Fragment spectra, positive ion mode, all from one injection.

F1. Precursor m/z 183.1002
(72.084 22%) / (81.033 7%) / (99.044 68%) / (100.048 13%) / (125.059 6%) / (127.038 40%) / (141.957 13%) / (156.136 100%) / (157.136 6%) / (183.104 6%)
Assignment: Mass differences fit C4H8 to 127.038. Tentative composition C10H15O3+. Possibly formed in the source. Some main peaks are unassigned, so the spectrum may be mixed. RT 8.6 min.

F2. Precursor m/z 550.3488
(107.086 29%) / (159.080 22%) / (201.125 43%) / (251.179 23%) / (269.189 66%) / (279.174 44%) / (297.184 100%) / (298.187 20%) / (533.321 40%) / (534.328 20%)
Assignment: Mass differences fit NH3 to 533.321. Formula candidates: C29H48N3O7+ 0.59; C27H53NO8P+ 0.13. Assuming C29H48N3O7+: peaks explained: 297.184 C20H25O2+, 279.174 C20H23O+, 269.189 C19H25O+. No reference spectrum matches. RT 8.8 min.

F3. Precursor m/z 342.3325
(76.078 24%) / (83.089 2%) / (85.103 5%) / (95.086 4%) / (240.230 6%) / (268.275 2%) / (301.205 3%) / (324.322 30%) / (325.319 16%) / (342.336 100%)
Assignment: Mass differences fit H2O to 324.322. C21H44NO2+; most likely C21H43NO2 as [M+H]+. No structure assigned. This scan alone may not settle the call. Confidence 0.71. RT 9.0 min.
Structure candidates for C21H43NO2 [M+H]+, most likely first: N-(3-hydroxypropyl)octadecanamide, CCCCCCCCCCCCCCCCCC(=O)NCCCO: 0.15; N-(2-hydroxypropyl)octadecanamide, CCCCCCCCCCCCCCCCCC(=O)NCC(C)O: 0.04; none of these: 0.81

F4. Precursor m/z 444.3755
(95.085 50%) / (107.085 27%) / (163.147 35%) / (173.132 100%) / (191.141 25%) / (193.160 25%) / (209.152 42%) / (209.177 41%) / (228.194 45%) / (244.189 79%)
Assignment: Formula: undetermined. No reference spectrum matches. RT 9.0 min.

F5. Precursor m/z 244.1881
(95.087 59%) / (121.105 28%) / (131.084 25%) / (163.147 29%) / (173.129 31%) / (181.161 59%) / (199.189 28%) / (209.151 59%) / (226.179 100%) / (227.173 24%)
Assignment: Mass differences fit H2O to 226.179, H2O + NH3 to 209.151. Fragments: 226.179 C13H24NO2+, 209.151 C13H21O2+, 163.147 C12H19+, 131.084 C10H11+. C13H26NO3+; most likely C13H25NO3 as [M+H]+. No structure assigned. RT 9.0 min.

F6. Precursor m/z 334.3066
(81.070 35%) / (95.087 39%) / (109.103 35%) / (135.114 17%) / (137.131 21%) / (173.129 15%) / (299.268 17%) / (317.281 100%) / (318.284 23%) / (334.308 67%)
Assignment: Mass differences fit NH3 to 317.281, H2O + NH3 to 299.268. Tentative composition C22H40NO+. This scan alone may not settle the call. Confidence 0.74. RT 9.0 min.

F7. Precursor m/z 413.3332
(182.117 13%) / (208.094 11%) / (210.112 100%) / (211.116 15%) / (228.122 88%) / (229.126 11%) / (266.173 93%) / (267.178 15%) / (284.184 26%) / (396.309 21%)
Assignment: Mass differences fit NH3 to 396.309. C23H45N2O4+; most likely C23H41NO4 as [M+NH4]+. No structure assigned. This scan alone may not settle the call. Confidence 0.75. RT 9.1 min.

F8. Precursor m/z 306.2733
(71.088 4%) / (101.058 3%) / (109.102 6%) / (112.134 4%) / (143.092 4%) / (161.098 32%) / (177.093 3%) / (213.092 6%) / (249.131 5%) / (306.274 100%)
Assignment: Formula: undetermined. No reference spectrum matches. RT 9.3 min.

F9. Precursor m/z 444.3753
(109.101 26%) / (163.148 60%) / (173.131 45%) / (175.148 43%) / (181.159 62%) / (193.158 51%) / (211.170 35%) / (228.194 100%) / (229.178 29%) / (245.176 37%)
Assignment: Formula: undetermined. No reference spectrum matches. RT 9.4 min.

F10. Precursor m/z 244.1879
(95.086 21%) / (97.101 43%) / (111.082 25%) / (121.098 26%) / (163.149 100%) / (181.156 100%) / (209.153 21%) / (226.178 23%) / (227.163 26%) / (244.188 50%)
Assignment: Mass differences fit H2O to 226.178. The ion is C13H26NO3+. This scan alone may not settle the call. Confidence 0.95. RT 9.4 min.

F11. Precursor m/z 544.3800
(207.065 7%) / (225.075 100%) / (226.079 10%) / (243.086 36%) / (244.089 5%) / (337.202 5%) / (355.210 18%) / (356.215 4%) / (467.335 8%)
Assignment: Fragment formulas: 467.335 C27H47O6+, 355.210 C19H31O6+, 243.086 C11H15O6+, 225.075 C11H13O5+. C29H54NO8+; most likely C29H50O8 as [M+NH4]+. No structure assigned. Class: Carboxylic acids and derivatives. Confidence 0.73. RT 9.5 min.

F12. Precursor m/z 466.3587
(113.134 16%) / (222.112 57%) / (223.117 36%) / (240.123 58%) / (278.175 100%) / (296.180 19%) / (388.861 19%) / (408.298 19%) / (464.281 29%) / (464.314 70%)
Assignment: Formula: undetermined. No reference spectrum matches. RT 9.5 min.

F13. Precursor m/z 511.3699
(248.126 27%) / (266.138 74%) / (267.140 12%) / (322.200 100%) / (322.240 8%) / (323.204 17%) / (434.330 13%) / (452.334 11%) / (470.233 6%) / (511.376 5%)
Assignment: Tentative composition C28H51N2O6+. Confidence 0.68. RT 9.6 min.

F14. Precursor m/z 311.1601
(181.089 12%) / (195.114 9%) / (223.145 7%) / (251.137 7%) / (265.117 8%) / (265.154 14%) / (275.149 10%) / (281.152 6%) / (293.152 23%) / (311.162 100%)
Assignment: Mass differences fit CH2O2 to 265.154, C2H6O to 265.117, C2H4O2 to 251.137. The ion is C20H23O3+. Possibly formed in the source. RT 9.8 min.

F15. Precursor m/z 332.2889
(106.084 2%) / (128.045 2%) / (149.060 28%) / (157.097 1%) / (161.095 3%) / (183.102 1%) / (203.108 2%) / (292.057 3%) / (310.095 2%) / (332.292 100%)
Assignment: The ion is C20H39NNaO+. Another ion of the same compound would help confirm this. RT 9.8 min.

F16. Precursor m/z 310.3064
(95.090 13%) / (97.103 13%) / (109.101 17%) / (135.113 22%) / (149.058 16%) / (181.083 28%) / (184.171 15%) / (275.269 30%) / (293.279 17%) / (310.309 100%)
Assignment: Mass differences fit NH3 to 293.279, H2O + NH3 to 275.269. Tentative composition C20H40NO+. This scan alone may not settle the call. RT 9.9 min.

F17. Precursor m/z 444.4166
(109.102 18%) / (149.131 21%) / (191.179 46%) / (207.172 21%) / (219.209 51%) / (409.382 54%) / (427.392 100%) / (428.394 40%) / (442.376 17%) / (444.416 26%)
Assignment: Mass differences fit NH3 to 427.392, H2O + NH3 to 409.382. Tentative composition C30H54NO+. This scan alone may not settle the call. Confidence 0.87. RT 9.9 min.
Structure candidates for C30H50O [M+NH4]+, most likely first: beta-amyrin, CC1(C)CCC2(C)CCC3(C)C(=CCC4C5(C)CCC(O)C(C)(C)C5CCC43C)C2C1: 0.18; CC(C)C1=C2CCC3(C)C(CCC4C5(C)CCC(O)C(C)(C)C5CCC43C)C2(C)CC1: 0.03; none of these: 0.79

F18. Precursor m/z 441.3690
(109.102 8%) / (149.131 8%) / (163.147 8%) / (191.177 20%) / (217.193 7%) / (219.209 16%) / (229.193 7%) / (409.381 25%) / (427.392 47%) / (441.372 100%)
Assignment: Fragments: 219.209 C16H27+, 191.177 C14H23+, 163.147 C12H19+, 149.131 C11H17+. The ion is C30H49O2+. Confidence 1.00. RT 9.9 min.

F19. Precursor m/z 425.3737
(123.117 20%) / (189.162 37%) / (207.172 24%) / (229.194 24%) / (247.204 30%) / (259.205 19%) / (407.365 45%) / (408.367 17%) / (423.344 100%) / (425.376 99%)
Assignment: Mass differences fit H2O to 407.365. Assigned ions: 407.365 C30H47+, 247.204 C17H27O+, 229.194 C17H25+, 207.172 C14H23O+, 189.162 C14H21+, 123.117 C9H15+. Tentative composition C30H49O+. Possibly formed in the source. Confidence 0.53. RT 10.1 min.

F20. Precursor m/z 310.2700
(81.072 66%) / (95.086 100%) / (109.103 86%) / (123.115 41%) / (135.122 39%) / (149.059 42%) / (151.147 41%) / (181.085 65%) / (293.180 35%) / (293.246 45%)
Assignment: Tentative composition C19H36NO2+. This scan alone may not settle the call. Some main peaks are unassigned, so the spectrum may be mixed. RT 10.2 min.

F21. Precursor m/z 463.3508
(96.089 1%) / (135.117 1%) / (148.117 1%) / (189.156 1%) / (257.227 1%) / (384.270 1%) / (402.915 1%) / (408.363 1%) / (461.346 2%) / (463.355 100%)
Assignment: Tentative composition C30H48NaO2+. Another ion of the same compound would help confirm this. RT 10.3 min.

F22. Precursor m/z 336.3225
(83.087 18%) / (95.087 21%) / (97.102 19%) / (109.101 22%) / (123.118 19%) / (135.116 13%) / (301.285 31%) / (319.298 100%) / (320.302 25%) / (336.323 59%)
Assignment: Mass differences fit NH3 to 319.298, H2O + NH3 to 301.285. Fragment formulas: 319.298 C22H39O+, 301.285 C22H37+, 123.118 C9H15+, 109.101 C8H13+, 97.102 C7H13+, 95.087 C7H11+. Tentative composition C22H42NO+. Confidence 0.58. RT 10.4 min.

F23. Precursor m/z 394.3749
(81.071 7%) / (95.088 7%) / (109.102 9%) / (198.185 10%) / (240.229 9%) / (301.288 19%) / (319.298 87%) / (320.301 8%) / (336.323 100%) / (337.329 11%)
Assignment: Low-mass fragments fit 109.102 C8H13+, 81.071 C6H9+. Formula: undetermined. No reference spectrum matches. RT 10.4 min.

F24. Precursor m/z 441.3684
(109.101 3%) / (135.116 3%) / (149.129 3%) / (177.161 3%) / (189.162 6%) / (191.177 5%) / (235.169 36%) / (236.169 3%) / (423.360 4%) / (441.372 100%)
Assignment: Mass differences fit H2O to 423.360. C30H49O2+; most likely C30H48O2 as [M+H]+. No structure assigned. Class: Prenol lipids. This scan alone may not settle the call. Confidence 0.88. RT 11.0 min.

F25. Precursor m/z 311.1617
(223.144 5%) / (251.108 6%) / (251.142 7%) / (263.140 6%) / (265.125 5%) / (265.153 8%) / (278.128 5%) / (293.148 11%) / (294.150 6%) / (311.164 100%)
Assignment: Mass differences fit H2O to 293.148, C2H4O2 to 251.142. Tentative composition C20H23O3+. This scan alone may not settle the call. RT 11.0 min.

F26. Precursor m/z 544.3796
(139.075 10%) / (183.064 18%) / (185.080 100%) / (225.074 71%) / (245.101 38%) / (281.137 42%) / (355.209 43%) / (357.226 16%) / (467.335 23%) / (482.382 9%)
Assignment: Formula candidates: C29H55NO6P+ 0.09. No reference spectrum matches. RT 11.4 min.

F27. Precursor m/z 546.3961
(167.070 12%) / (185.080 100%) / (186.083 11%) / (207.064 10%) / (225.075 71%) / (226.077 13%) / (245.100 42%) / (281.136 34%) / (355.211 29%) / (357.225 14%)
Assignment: Assigned ions: 225.075 C11H13O5+, 185.080 C9H13O4+. C29H56NO8+; most likely C29H52O8 as [M+NH4]+. No structure assigned. Confidence 0.79. RT 11.5 min.

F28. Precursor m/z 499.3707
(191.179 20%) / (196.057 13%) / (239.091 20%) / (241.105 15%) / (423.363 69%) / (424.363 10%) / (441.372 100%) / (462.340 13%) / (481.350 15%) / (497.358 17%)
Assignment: Tentative composition C30H52NaO4+. Another ion of the same compound would help confirm this. Confidence 0.57. RT 11.5 min.

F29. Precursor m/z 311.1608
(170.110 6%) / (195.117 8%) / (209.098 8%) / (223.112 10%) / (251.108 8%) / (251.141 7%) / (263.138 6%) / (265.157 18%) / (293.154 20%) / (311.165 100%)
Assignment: Mass differences fit CH2O2 to 265.157, C2H4O2 to 251.141. Tentative composition C20H23O3+. This scan alone may not settle the call. Confidence 0.59. RT 11.5 min.

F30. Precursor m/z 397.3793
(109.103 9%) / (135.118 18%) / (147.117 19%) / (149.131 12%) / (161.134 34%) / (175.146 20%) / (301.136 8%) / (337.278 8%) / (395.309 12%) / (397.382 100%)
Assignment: Tentative composition C29H49+. This scan alone may not settle the call. RT 11.6 min.

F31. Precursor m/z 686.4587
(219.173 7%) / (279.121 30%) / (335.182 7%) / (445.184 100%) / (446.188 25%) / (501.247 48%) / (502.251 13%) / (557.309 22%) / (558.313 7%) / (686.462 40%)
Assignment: Fragment formulas: 501.247 C28H37O8+, 445.184 C24H29O8+. Tentative composition C40H64NO8+. Confidence 0.61. RT 11.6 min.
Structure candidates for C40H60O8 [M+NH4]+, most likely first: CC(C)(C)c1cc(CCC(=O)OCC2(COC(=O)CCc3cc(C(C)(C)C)c(O)c(C(C)(C)C)c3)COCOC2)cc(C(C)(C)C)c1O (in silico): 0.20; none of these: 0.80

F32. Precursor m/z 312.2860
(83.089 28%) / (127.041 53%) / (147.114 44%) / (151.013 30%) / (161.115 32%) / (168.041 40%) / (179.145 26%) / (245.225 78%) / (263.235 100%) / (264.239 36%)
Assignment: Tentative composition C19H38NO2+. This scan alone may not settle the call. Some main peaks are unassigned, so the spectrum may be mixed. RT 11.7 min.

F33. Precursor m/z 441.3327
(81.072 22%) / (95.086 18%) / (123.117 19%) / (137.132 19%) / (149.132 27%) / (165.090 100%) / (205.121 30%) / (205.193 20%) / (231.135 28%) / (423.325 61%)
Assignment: Mass differences fit H2O to 423.325. Peaks explained: 423.325 C29H43O2+, 205.121 C13H17O2+, 165.090 C10H13O2+, 149.132 C11H17+. Tentatively Vatiquinone, CC(C)=CCCC(C)=CCCC(C)=CCCC(C)(O)CCC1=C(C)C(=O)C(C)=C(C)C1=O or a related isomer (C29H44O3, [M+H]+). Class: Prenol lipids. Confidence 0.51. RT 11.9 min.
Structure candidates for C29H44O3 [M+H]+, most likely first: Vatiquinone, CC(C)=CCCC(C)=CCCC(C)=CCCC(C)(O)CCC1=C(C)C(=O)C(C)=C(C)C1=O: 0.33; CC(C)=CCCC(C)=CCCC(C)=CCCC1(C)CCc2c(CO)c(O)c(C)c(C)c2O1: 0.05; 13'-hydroxy-alpha-tocotrienol, CC(=CCCC(C)=CCCC(C)=CCCC1(C)CCc2c(C)c(O)c(C)c(C)c2O1)CO: 0.05; CCC(C)=CCCC(C)=CCCC(C)=CCC(C)(O)CCC1=C(C)C(=O)C(C)=C(C)C1=O: 0.03; none of these: 0.54

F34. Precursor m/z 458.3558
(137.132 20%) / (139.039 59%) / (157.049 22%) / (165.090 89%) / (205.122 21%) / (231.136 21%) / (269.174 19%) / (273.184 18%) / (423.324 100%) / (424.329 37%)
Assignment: Formula: undetermined. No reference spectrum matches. RT 11.9 min.

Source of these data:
Sample origin: Euphorbia fiherenensis
Acquired on: Maxis II q-TOF
Study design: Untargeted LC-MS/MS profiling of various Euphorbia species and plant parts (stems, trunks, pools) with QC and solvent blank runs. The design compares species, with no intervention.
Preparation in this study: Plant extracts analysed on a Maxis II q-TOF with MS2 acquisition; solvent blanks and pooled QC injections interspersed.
This injection: material: trunk
Dataset: Various plant parts
Accession: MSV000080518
